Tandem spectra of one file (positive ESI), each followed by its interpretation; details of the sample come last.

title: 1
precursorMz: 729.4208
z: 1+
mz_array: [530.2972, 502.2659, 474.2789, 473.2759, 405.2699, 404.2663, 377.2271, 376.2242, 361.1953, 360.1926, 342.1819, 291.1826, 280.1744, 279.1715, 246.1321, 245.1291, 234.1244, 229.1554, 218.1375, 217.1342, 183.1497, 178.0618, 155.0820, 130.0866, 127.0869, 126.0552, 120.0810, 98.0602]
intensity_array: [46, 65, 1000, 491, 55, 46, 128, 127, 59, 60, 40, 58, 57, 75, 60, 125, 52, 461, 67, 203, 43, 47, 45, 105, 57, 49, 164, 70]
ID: Ion C37H57N6O9+, likely [M+H]+ of C37H56N6O9; structure open. Class: Polypeptides. A better scan would help confirm this. tR 5.9 min.
Assigned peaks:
- 98.0602 C5H8NO+
- 120.0810 C8H10N+
- 126.0552 C6H8NO2+
- 127.0869 C6H11N2O+
- 130.0866 C6H12NO2+
- 155.0820 C7H11N2O2+
- 178.0618 C8H8N3O2+
- 183.1497 C10H19N2O+
- 217.1342 C13H17N2O+
- 229.1554 C11H21N2O3+
- 234.1244 C12H16N3O2+
- 245.1291 C14H17N2O2+
- 279.1715 C15H23N2O3+
- 291.1826 C15H23N4O2+
- 342.1819 C19H24N3O3+
- 360.1926 C19H26N3O4+
- 361.1953 C28H25+
- 376.2242 C20H30N3O4+
- 405.2699 C18H37N4O6+
- 474.2789 C34H36NO+
- 502.2659 C25H36N5O6+
- 530.2972 C27H40N5O6+

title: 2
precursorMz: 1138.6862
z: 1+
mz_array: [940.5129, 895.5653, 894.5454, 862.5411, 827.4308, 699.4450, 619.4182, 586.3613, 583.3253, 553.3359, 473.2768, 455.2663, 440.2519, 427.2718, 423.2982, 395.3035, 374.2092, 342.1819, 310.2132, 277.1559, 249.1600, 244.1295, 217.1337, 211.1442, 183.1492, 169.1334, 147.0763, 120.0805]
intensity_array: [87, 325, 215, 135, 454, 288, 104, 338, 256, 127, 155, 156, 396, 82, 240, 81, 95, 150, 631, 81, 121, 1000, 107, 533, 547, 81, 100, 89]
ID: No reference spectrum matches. No formula scored well. Fragments with one fitting formula: 147.0763 C5H11N2O3+, 120.0805 C8H10N+. tR 5.9 min.

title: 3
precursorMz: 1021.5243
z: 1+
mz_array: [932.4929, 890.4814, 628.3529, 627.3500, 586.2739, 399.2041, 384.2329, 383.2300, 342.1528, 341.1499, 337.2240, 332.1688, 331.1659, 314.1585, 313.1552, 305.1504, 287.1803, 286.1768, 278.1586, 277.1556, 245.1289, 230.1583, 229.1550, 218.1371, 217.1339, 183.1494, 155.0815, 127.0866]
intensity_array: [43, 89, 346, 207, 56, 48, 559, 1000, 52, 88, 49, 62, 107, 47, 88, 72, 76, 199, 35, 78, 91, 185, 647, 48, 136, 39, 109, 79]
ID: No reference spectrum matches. No formula scored well. Fragments with one fitting formula: 155.0815 C7H11N2O2+, 127.0866 C6H11N2O+. tR 5.9 min.

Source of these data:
Organism: Escherichia coli
Mass spectrometer: Orbitrap ID-X
Sample metadata: medium: LB; method: Orbitrap ID-X LC-MS/MS; extract: XAD resin
Project: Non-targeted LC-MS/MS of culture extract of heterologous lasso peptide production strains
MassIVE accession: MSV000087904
